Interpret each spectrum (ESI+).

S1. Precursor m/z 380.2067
147.0453 | 4
154.0488 | 3
206.1163 | 15 (C12H16NO2+ (C8H14O4 lost))
210.0752 | 5 (C10H12NO4+ (C10H18O2 lost))
228.0866 | 4 (C10H14NO5+ (C10H16O lost))
318.2058 | 100 (C19H28NO3+ (CH2O3 lost))
319.2087 | 24
320.2159 | 4
362.1956 | 83 (C20H28NO5+ (H2O lost))
363.1984 | 13
364.1996 | 3
380.2081 | 17 (C20H30NO6+ (precursor))
Result: Tentative composition C20H30NO6+. Eluted at 4.6 min.

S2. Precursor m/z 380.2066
147.0435 | 3
154.0503 | 6 (C7H8NO3+)
188.0536 | 4
206.1165 | 11 (C12H16NO2+ (C8H14O4 lost))
207.1221 | 4
210.0755 | 4 (C10H12NO4+ (C10H18O2 lost))
228.0852 | 7 (C10H14NO5+ (C10H16O lost))
318.2055 | 100 (C19H28NO3+ (CH2O3 lost))
319.2087 | 18
320.2130 | 2
362.1960 | 79 (C20H28NO5+ (H2O lost))
363.1995 | 15
364.2036 | 4
380.2067 | 36 (C20H30NO6+ (precursor))
Result: Tentative composition C20H30NO6+. Eluted at 4.6 min.

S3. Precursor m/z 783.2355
97.0281 | 6 (C5H5O2+)
103.0387 | 9 (C4H7O3+)
127.0383 | 43 (C6H7O3+)
145.0487 | 28 (C6H9O4+)
163.0593 | 6 (C6H11O5+)
177.0527 | 5 (C10H9O3+)
183.0289 | 11 (C8H7O5+)
187.0591 | 9 (C8H11O5+)
225.0381 | 14 (C10H9O6+)
253.0698 | 4 (C12H13O6+)
271.0805 | 13 (C12H15O7+)
289.0913 | 7 (C12H17O8+)
291.0482 | 9 (C14H11O7+)
333.0964 | 100 (C17H17O7+)
334.0997 | 21
375.1064 | 5 (C19H19O8+)
433.1330 | 4 (C18H25O12+)
441.1161 | 8 (C23H21O9+)
Result: Tentative composition C35H43O20+. Eluted at 4.6 min.

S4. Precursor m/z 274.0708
228.0723 | 4
231.0503 | 33
232.0538 | 6
246.0669 | 3
256.0606 | 4 (C14H10NO4+ (H2O lost))
259.0490 | 10
274.0699 | 100 (C14H12NO5+ (precursor))
Result: Likely formula C14H11NO5 ([M+H]+, ion C14H12NO5+). A better scan would help confirm this. Eluted at 4.7 min.

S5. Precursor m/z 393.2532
99.0454 | 4
119.0493 | 4
147.0436 | 100 (C9H7O2+)
148.0444 | 6
164.0725 | 5
176.1435 | 13 (C12H18N+)
218.1170 | 24 (C13H16NO2+ (C12H17N lost))
219.1174 | 5
393.2527 | 17 (C25H33N2O2+ (precursor))
Result: Tentative composition C25H33N2O2+. Eluted at 4.7 min.

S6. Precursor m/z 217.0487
90.0468 | 3
115.0546 | 4
118.0406 | 10
131.0484 | 6 (C9H7O+ (C3H2O3 lost))
145.0279 | 5 (C9H5O2+ (C3H4O2 lost))
146.0358 | 16
147.0409 | 2
157.0278 | 3
158.0349 | 2
161.0589 | 37 (C10H9O2+ (C2O2 lost))
162.0620 | 3
174.0303 | 100
175.0333 | 9
185.0224 | 5
189.0546 | 6 (C11H9O3+ (CO lost))
202.0251 | 98
203.0283 | 9
217.0489 | 30 (C12H9O4+ (precursor))
Result: Likely Bergapten, COc1c2ccoc2cc2oc(=O)ccc12 or a close isomer (C12H8O4, [M+H]+). Class: Coumarins and derivatives. Eluted at 4.9 min.
Structure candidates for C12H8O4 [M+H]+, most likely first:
Bergapten, COc1c2ccoc2cc2oc(=O)ccc12 29%
methoxsalen, COc1c2occc2cc2ccc(=O)oc12 6%
4-methoxyfuro[2,3-f]chromen-7-one, COc1cc2oc(=O)ccc2c2occc12 6%
other 59%

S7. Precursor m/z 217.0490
90.0453 | 4
118.0411 | 9
129.0322 | 3
131.0482 | 4
145.0276 | 5 (C9H5O2+ (C3H4O2 lost))
146.0363 | 13
147.0395 | 2
157.0267 | 3
158.0357 | 4
161.0591 | 37 (C10H9O2+ (C2O2 lost))
162.0628 | 3
174.0303 | 100
175.0327 | 8
185.0249 | 4
189.0544 | 5 (C11H9O3+ (CO lost))
202.0252 | 82
203.0286 | 9
217.0485 | 19 (C12H9O4+ (precursor))
Result: Likely Bergapten, COc1c2ccoc2cc2oc(=O)ccc12 or a close isomer (C12H8O4, [M+H]+). Class: Coumarins and derivatives. Eluted at 4.9 min.
Structure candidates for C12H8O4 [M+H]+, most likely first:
Bergapten, COc1c2ccoc2cc2oc(=O)ccc12 28%
methoxsalen, COc1c2occc2cc2ccc(=O)oc12 6%
4-methoxyfuro[2,3-f]chromen-7-one, COc1cc2oc(=O)ccc2c2occc12 6%
other 60%

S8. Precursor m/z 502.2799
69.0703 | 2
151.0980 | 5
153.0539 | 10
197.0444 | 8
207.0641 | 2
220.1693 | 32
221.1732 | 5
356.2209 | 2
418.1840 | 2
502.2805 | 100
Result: Formula candidates: C28H40NO7+ (score 0.57, explains 100%). If C28H40NO7+: fragment formulas: 418.1840 C22H28NO7+, 356.2209 C22H30NO3+, 220.1693 C14H22NO+, 207.0641 C11H11O4+, 197.0444 C9H9O5+, 153.0539 C8H9O3+, 69.0703 C5H9+. Eluted at 5.1 min.

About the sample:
Source given for the study: food metagenome
Instrument: maXis
Preparation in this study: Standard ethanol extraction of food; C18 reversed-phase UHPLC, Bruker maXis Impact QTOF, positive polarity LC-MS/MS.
Sample metadata: method: C18 UHPLC, positive mode, maXis Impact; extract: ethanol; material: Lemon_peel
Dataset: GFOP - Food - plate26 fruit/veg mixed
